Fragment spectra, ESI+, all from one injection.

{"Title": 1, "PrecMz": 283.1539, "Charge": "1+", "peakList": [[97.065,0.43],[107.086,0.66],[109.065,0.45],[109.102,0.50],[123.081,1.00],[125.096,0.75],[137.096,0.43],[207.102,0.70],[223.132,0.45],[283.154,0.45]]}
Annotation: C15H23O5+; most likely C15H22O5 as [M+H]+. No structure assigned. tR 7.8 min.
Fragment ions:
  97.065 C6H9O+ (C9H14O4 lost)
  107.086 C8H11+ (C7H12O5 lost)
  109.065 C7H9O+ (C8H14O4 lost)
  109.102 C8H13+ (C7H10O5 lost)
  125.096 C8H13O+ (C7H10O4 lost)
  207.102 C12H15O3+ (C3H8O2 lost)
  283.154 C15H23O5+ precursor
Candidates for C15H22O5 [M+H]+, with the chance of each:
  0.08 artemisinin, CC1CCC2C(C)C(=O)OC3OC4(C)CCC1C32OO4
  0.06 CC1COC2OC3(C)CCC4C(C)C(=O)CC1C24OO3
  0.05 CC1CCC2C(C)C(=O)OC3OC4(C)OC4CC1C32O
  0.04 CC1CCC2CC(=O)OC3(C)OC4(C)CCC1C23OO4
  0.77 something else

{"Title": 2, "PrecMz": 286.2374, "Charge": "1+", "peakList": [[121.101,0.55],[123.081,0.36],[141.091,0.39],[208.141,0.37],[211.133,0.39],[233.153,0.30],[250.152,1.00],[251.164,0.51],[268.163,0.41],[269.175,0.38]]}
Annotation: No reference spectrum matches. No confident formula. tR 7.9 min.

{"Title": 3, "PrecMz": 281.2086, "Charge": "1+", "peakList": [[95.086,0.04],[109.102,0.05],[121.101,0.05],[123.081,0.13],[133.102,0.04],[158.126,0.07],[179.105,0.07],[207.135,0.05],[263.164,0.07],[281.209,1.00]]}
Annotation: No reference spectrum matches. No confident formula. tR 7.9 min.

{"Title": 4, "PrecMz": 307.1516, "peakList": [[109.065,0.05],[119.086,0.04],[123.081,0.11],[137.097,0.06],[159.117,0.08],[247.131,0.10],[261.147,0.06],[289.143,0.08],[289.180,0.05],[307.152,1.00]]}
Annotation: C15H24NaO5+; most likely C15H24O5 as [M+Na]+. No structure assigned. tR 8.0 min.
Fragment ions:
  109.065 C7H9O+ (C8H15NaO4 lost)
  119.086 C9H11+ (C6H13NaO5 lost)
  159.117 C12H15+ (C3H9NaO5 lost)
  247.131 C13H20NaO3+ (C2H4O2 lost)
  261.147 C14H22NaO3+ (CH2O2 lost)
  289.143 C15H22NaO4+ (H2O lost)
  307.152 C15H24NaO5+ precursor

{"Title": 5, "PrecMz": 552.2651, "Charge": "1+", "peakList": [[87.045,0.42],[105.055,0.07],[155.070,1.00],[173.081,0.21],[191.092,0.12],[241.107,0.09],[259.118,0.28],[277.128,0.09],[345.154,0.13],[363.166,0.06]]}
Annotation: [M+NH4]+ of C24H38O13, probably CC(O)CC(=O)OC(C)CC(=O)OC(C)CC(=O)OC(C)CC(=O)OC(C)CC(=O)OC(C)CC(=O)O. Class: Carboxylic acids and derivatives. tR 8.0 min.
Fragment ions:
  87.045 C4H7O2+
  105.055 C4H9O3+
  155.070 C8H11O3+
  173.081 C8H13O4+
  191.092 C8H15O5+
  241.107 C12H17O5+
  259.118 C12H19O6+
  277.128 C12H21O7+
  345.154 C16H25O8+
  363.166 C16H27O9+ (C8H15NO4 lost)
Candidates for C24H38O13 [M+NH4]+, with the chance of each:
  0.76 CC(O)CC(=O)OC(C)CC(=O)OC(C)CC(=O)OC(C)CC(=O)OC(C)CC(=O)OC(C)CC(=O)O
  0.24 something else

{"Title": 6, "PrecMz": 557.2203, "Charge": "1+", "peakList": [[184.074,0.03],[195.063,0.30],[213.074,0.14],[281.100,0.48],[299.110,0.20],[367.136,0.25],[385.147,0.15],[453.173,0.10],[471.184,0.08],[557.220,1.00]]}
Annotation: [M+Na]+ of C24H38O13, probably CC(O)CC(=O)OC(C)CC(=O)OC(C)CC(=O)OC(C)CC(=O)OC(C)CC(=O)OC(C)CC(=O)O. Class: Carboxylic acids and derivatives. tR 8.0 min.
Fragment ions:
  195.063 C8H12NaO4+
  213.074 C8H14NaO5+
  281.100 C12H18NaO6+
  299.110 C12H20NaO7+
  367.136 C16H24NaO8+ (C8H14O5 lost)
  385.147 C16H26NaO9+ (C8H12O4 lost)
  453.173 C20H30NaO10+ (C4H8O3 lost)
  471.184 C20H32NaO11+ (C4H6O2 lost)
  557.220 C24H38NaO13+ precursor
Candidates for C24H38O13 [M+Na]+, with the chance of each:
  0.79 CC(O)CC(=O)OC(C)CC(=O)OC(C)CC(=O)OC(C)CC(=O)OC(C)CC(=O)OC(C)CC(=O)O
  0.21 something else

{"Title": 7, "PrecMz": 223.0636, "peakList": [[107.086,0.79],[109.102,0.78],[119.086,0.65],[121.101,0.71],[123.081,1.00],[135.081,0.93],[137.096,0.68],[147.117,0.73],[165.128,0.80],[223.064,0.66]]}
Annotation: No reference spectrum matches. No confident formula. Small ions: 119.086 C9H11+, 107.086 C8H11+. tR 8.0 min.

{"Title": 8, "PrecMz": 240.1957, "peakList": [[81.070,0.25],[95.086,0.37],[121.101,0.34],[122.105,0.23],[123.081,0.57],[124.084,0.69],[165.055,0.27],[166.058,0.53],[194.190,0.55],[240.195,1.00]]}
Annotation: The ion is C14H26NO2+. tR 8.0 min.
Fragment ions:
  81.070 C6H9+ (C8H17NO2 lost)
  95.086 C7H11+ (C7H15NO2 lost)
  194.190 C13H24N+ (CH2O2 lost)
  240.195 C14H26NO2+ precursor

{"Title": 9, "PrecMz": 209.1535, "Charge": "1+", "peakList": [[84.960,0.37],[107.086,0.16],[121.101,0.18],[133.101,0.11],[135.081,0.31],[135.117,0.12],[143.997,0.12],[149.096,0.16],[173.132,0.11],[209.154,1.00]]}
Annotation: The ion is C13H21O2+. tR 8.0 min.
Fragment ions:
  107.086 C8H11+ (C5H10O2 lost)
  135.117 C10H15+ (C3H6O2 lost)
  149.096 C10H13O+ (C3H8O lost)
  173.132 C13H17+ (2 H2O lost)
  209.154 C13H21O2+ precursor

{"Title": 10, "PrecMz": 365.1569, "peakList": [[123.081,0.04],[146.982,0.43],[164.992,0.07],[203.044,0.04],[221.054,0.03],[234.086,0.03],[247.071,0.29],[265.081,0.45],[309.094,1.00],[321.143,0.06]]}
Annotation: Ion formula probably C17H26NaO7+. Another ion of the same compound would help confirm this. tR 8.1 min.

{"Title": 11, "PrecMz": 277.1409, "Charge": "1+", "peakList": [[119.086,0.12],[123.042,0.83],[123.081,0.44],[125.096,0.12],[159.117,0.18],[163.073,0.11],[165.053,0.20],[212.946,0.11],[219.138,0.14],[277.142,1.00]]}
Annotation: C14H22NaO4+; most likely C14H22O4 as [M+Na]+. No structure assigned. tR 8.1 min.
Fragment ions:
  119.086 C9H11+ (C5H11NaO4 lost)
  123.042 C5H8NaO2+ (C9H14O2 lost)
  125.096 C8H13O+ (C6H9NaO3 lost)
  159.117 C12H15+ (C2H7NaO4 lost)
  163.073 C8H12NaO2+ (C6H10O2 lost)
  165.053 C7H10NaO3+ (C7H12O lost)
  277.142 C14H22NaO4+ precursor

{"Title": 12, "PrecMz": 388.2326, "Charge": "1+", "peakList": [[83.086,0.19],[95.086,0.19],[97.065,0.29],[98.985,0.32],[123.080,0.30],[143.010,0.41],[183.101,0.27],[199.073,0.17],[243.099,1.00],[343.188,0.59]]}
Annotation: Ion formula probably C19H34NO7+. Much of the strong signal is not assigned to this ion. tR 8.1 min.

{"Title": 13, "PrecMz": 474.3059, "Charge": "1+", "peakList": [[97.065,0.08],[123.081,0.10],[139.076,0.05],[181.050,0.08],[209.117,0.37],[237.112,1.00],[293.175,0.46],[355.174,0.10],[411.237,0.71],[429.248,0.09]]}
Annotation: Ion formula probably C24H44NO8+. The call may need more than this one scan. tR 8.1 min.
Fragment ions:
  97.065 C6H9O+
  139.076 C8H11O2+
  181.050 C9H9O4+
  209.117 C12H17O3+
  237.112 C13H17O4+
  411.237 C22H35O7+ (C2H9NO lost)
  429.248 C22H37O8+ (C2H7N lost)

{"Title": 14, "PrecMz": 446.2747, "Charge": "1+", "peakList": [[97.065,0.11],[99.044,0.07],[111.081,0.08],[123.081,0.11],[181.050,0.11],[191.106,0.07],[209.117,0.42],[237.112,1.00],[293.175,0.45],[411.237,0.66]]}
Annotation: C22H40NO8+; most likely C22H36O8 as [M+NH4]+. No structure assigned. tR 8.1 min.
Fragment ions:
  97.065 C6H9O+
  99.044 C5H7O2+
  111.081 C7H11O+
  181.050 C9H9O4+
  209.117 C12H17O3+
  237.112 C13H17O4+
  411.237 C22H35O7+ (H2O + NH3 lost)

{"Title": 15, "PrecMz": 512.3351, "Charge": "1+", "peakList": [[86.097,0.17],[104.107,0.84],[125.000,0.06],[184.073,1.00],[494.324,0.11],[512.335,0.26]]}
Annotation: A weak lead: LPC 16:0;O, C24H50NO8P, [M+H]+. tR 8.2 min.
Fragment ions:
  86.097 C5H12N+
  104.107 C5H14NO+
  125.000 C2H6O4P+
  184.073 C5H15NO4P+
  494.324 C24H49NO7P+ (H2O lost)
  512.335 C24H51NO8P+ precursor

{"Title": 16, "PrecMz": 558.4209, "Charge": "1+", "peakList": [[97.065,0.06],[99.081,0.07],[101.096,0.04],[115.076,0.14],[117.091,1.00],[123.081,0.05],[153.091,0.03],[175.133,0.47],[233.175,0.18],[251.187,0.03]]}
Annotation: [M+NH4]+ of C27H56O10; best candidate, uncertain: PPG (9), CC(O)COC(C)COC(C)COC(C)COC(C)COC(C)COC(C)COC(C)COC(C)CO. Class: Organooxygen compounds. tR 8.3 min.
Fragment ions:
  97.065 C6H9O+
  99.081 C6H11O+
  115.076 C6H11O2+
  117.091 C6H13O2+
  175.133 C9H19O3+
  233.175 C12H25O4+
Candidates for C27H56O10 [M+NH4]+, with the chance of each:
  0.66 PPG (9), CC(O)COC(C)COC(C)COC(C)COC(C)COC(C)COC(C)COC(C)COC(C)CO
  0.34 something else

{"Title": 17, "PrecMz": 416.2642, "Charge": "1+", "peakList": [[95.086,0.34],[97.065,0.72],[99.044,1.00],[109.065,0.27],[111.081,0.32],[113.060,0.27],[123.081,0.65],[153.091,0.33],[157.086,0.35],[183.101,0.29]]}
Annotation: C21H38NO7+; most likely C21H34O7 as [M+NH4]+. No structure assigned. tR 8.4 min.
Fragment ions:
  95.086 C7H11+
  97.065 C6H9O+
  99.044 C5H7O2+
  109.065 C7H9O+
  111.081 C7H11O+
  113.060 C6H9O2+
  153.091 C9H13O2+
  157.086 C8H13O3+
  183.101 C10H15O3+

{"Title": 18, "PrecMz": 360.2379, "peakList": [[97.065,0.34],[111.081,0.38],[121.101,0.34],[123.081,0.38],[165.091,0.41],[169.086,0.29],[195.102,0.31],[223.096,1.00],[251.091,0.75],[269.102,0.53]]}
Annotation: Ion formula probably C18H34NO6+. tR 8.4 min.
Fragment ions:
  97.065 C6H9O+
  111.081 C7H11O+
  165.091 C10H13O2+ (C8H21NO4 lost)
  169.086 C9H13O3+ (C9H21NO3 lost)
  195.102 C11H15O3+ (C7H19NO3 lost)

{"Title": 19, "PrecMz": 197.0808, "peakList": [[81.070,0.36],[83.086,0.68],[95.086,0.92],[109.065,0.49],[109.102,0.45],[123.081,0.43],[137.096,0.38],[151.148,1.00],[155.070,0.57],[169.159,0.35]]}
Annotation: The ion is C10H13O4+. tR 8.5 min.
Fragment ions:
  81.070 C6H9+ (C4H4O4 lost)
  83.086 C6H11+ (C4H2O4 lost)
  95.086 C7H11+ (C3H2O4 lost)
  109.065 C7H9O+ (C3H4O3 lost)
  109.102 C8H13+ (C2O4 lost)
  155.070 C8H11O3+ (C2H2O lost)

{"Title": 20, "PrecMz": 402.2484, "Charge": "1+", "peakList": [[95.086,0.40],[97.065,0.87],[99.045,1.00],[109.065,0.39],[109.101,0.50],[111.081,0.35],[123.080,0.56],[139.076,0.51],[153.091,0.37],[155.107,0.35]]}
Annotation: Ion formula probably C20H36NO7+. tR 8.5 min.
Fragment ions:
  95.086 C7H11+
  97.065 C6H9O+
  99.045 C5H7O2+
  109.065 C7H9O+
  109.101 C8H13+
  111.081 C7H11O+
  139.076 C8H11O2+
  153.091 C9H13O2+
  155.107 C9H15O2+

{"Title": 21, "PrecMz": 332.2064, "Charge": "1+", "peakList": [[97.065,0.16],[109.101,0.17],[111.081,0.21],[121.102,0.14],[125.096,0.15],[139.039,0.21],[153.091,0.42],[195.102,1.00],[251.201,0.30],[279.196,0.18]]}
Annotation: C16H30NO6+; most likely C16H26O6 as [M+NH4]+. No structure assigned. tR 8.5 min.
Fragment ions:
  97.065 C6H9O+
  109.101 C8H13+
  111.081 C7H11O+
  125.096 C8H13O+
  139.039 C7H7O3+ (C9H23NO3 lost)
  153.091 C9H13O2+ (C7H17NO4 lost)

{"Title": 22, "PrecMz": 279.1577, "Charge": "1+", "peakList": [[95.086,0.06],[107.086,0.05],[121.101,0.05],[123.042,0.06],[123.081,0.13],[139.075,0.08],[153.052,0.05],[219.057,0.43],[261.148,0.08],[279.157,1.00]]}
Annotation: Ion formula probably C14H24NaO4+. tR 8.5 min.
Fragment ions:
  95.086 C7H11+ (C7H13NaO4 lost)
  107.086 C8H11+ (C6H13NaO4 lost)
  123.042 C5H8NaO2+ (C9H16O2 lost)
  139.075 C8H11O2+ (C6H13NaO2 lost)
  153.052 C6H10NaO3+ (C8H14O lost)
  279.157 C14H24NaO4+ precursor

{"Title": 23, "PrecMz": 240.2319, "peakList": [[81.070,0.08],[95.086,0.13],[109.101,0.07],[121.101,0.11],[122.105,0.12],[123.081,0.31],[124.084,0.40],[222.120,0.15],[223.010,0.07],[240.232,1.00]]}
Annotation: Ion formula probably C15H30NO+. tR 8.5 min.

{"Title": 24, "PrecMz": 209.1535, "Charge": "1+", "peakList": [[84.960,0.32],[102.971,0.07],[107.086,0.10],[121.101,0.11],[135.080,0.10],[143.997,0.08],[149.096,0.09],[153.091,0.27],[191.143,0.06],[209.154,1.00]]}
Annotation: The ion is C13H21O2+. tR 8.5 min.
Fragment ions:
  107.086 C8H11+ (C5H10O2 lost)
  149.096 C10H13O+ (C3H8O lost)
  153.091 C9H13O2+ (C4H8 lost)
  191.143 C13H19O+ (H2O lost)
  209.154 C13H21O2+ precursor

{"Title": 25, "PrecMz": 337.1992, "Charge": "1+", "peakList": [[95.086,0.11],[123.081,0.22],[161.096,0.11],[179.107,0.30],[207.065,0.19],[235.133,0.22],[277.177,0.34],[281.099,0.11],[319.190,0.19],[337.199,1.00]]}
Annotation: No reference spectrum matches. No confident formula. Mass differences fit H2O to 319.190. Small ions: 95.086 C7H11+. tR 8.5 min.

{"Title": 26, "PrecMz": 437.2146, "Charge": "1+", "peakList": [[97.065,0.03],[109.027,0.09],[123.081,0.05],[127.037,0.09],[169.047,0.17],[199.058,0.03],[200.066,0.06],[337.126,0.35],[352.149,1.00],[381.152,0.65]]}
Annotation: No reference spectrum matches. Candidate ion formulas, none certain: C21H34NaO8+ (score 0.16, explains 93%). Mass differences fit C4H8 to 381.152. tR 8.6 min.

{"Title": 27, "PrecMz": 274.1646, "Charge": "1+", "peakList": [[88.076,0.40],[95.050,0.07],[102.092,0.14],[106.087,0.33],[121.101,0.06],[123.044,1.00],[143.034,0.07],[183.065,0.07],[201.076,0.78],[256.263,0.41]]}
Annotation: Ion formula probably C13H24NO5+. tR 8.6 min.
Fragment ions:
  95.050 C6H7O+ (C7H17NO4 lost)
  123.044 C7H7O2+ (C6H17NO3 lost)
  143.034 C6H7O4+ (C7H17NO lost)
  201.076 C9H13O5+ (C4H11N lost)

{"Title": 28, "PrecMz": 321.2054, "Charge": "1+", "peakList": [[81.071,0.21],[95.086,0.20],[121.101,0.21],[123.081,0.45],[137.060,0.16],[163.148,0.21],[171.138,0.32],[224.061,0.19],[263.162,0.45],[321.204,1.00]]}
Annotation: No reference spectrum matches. No confident formula. Small ions: 163.148 C12H19+, 95.086 C7H11+, 81.071 C6H9+. tR 8.6 min.

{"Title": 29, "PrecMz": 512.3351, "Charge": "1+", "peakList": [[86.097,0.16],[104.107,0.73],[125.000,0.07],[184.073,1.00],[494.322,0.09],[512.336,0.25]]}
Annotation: A weak lead: LPC 16:0;O, C24H50NO8P, [M+H]+. tR 8.7 min.
Fragment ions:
  86.097 C5H12N+
  104.107 C5H14NO+
  125.000 C2H6O4P+
  184.073 C5H15NO4P+
  512.336 C24H51NO8P+ precursor

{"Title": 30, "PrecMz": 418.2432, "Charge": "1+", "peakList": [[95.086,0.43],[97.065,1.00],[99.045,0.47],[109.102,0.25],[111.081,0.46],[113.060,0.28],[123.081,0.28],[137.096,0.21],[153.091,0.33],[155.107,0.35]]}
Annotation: C20H36NO8+; most likely C20H32O8 as [M+NH4]+. No structure assigned. tR 8.7 min.
Fragment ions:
  95.086 C7H11+
  97.065 C6H9O+
  99.045 C5H7O2+
  109.102 C8H13+
  111.081 C7H11O+
  113.060 C6H9O2+
  153.091 C9H13O2+
  155.107 C9H15O2+

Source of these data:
Mass spectrometer: Q Exactive
Method: IODA acquisition, positive mode
Run type: blank
Data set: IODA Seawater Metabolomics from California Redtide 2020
Keywords: DOM, Redtide, California, IODA, DDA, LC-MS/MS
